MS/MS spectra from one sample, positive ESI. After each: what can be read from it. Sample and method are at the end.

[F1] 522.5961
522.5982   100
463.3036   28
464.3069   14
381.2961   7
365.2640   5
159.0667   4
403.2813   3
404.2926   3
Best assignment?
Best ion formula, uncertain: C36H76N+. This scan alone may not settle the call. It comes off at 554 s.

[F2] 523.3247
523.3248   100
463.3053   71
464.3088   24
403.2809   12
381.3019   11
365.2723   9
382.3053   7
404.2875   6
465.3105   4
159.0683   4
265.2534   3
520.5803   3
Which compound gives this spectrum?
[M+Na]+ of C27H48O8; a weak lead is 2,3-diacetyloxypropyl 12-acetyloxyoctadecanoate, CCCCCCC(CCCCCCCCCCC(=O)OCC(COC(C)=O)OC(C)=O)OC(C)=O or something close to it. It comes off at 555 s.
Structure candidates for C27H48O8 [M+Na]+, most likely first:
- 0.37 2,3-diacetyloxypropyl 12-acetyloxyoctadecanoate, CCCCCCC(CCCCCCCCCCC(=O)OCC(COC(C)=O)OC(C)=O)OC(C)=O
- 0.07 1,3-diacetyloxypropan-2-yl 12-acetyloxyoctadecanoate, CCCCCCC(CCCCCCCCCCC(=O)OC(COC(C)=O)COC(C)=O)OC(C)=O
- 0.06 CCCCCCCC(CCCCCCCCCC(=O)OCC(COC(C)=O)OC(C)=O)OC(C)=O
- 0.03 2,3-diacetyloxypropyl 3-acetyloxyoctadecanoate, CCCCCCCCCCCCCCCC(CC(=O)OCC(COC(C)=O)OC(C)=O)OC(C)=O
- 0.47 something else

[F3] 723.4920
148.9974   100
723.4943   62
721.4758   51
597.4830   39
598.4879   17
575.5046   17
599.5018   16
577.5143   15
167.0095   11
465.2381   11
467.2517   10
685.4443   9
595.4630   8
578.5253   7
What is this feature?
Ion C39H73NaO8P+, likely [M+Na]+ of C39H73O8P; structure open. Class: Glycerophospholipids. It comes off at 725 s.
Structure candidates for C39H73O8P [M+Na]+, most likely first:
- 0.26 1-palmitoyl-2-linoleoyl-glycero-3-phosphoethanol, CCCCCC=CCC=CCCCCCCCC(=O)OC(COC(=O)CCCCCCCCCCCCCCC)COP(=O)(O)OCC
- 0.12 CCCCCC=CCC=CCCCCCCCC(=O)OCC(COP(=O)(O)OCC)OC(=O)CCCCCCCCCCCCCCC
- 0.08 CCCCCC=CCC=CCCCCCCCC(=O)OC(COC(=O)C(C)CCCCCCCCCCCCC)COP(=O)(O)OCC
- 0.06 CCCCC=CCCCCCCCC(=O)OCC(COP(=O)(O)OCC)OC(=O)CCCCCCCCCC=CCCCCCCCC
- 0.48 something else

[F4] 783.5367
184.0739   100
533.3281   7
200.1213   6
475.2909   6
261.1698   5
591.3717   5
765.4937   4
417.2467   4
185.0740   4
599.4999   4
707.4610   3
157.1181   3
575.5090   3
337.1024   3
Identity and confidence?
Best ion formula, uncertain: C43H77NO9P+. What was isolated is the M+1 isotope of that ion. It comes off at 630 s.

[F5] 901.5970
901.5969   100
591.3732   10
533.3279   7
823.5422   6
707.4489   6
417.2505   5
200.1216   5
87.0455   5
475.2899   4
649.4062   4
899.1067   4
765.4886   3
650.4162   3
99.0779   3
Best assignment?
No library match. Formula: undetermined. It comes off at 669 s.

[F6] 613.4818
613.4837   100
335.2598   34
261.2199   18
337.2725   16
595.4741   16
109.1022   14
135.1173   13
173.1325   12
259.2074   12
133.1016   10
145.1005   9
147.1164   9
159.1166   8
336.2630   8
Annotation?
Composition C39H65O5+; not identified further. Class: Glycerolipids. It comes off at 611 s.

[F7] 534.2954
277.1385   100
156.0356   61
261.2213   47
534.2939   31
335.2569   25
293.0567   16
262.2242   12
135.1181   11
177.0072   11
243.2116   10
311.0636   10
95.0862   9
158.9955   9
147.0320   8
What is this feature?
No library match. Formula: undetermined. It comes off at 408 s.

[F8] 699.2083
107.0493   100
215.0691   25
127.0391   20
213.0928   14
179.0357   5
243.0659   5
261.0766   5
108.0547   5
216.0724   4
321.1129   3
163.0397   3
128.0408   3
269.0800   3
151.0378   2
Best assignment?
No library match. Formula: undetermined. Fragments with one fitting formula: 127.0391 C6H7O3+, 107.0493 C7H7O+. It comes off at 325 s.

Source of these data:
Source given for the study: food metagenome
Acquired on: maXis
Preparation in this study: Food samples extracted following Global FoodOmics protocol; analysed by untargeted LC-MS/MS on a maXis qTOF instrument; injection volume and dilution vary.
Method: dilution 1x
Material: red leaf lettuce
Study: GFOP - subsets - Qemistree
MassIVE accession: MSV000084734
